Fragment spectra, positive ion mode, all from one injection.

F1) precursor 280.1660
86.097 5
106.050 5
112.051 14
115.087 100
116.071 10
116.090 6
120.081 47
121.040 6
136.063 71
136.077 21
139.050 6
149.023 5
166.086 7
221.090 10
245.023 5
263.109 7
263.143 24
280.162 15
Ion formula probably C14H22N3O3+. A better scan would help confirm this. Estimated probability 0.70. RT = 0.5 min

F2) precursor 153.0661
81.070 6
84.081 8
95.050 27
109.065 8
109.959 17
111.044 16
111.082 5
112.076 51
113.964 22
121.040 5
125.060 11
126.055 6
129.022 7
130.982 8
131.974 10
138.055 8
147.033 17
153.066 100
Losses from the precursor: HCN to 126.055, CH4O to 121.040. Ion formula probably C7H9N2O2+. RT = 0.5 min

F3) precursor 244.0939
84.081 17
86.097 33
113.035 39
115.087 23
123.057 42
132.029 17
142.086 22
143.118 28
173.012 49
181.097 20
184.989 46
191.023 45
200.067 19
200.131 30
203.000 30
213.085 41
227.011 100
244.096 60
Fragments with one fitting formula: 142.086 C7H12NO2+, 115.087 C5H11N2O+, 113.035 C4H5N2O2+, 86.097 C5H12N+, 84.081 C5H10N+. Commonly read as 86.097 (leucine or isoleucine immonium), 84.081 (lysine or pipecolate immonium), though other structures fit. RT = 0.5 min

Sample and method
Sample origin: Homo sapiens
Acquired on: Q Exactive
Preparation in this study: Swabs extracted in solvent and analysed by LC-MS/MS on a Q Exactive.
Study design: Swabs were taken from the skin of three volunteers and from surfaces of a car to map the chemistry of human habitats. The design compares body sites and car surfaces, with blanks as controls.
Material: skin swab
Area: left
Data set: MS Group 3 through 3
Tags: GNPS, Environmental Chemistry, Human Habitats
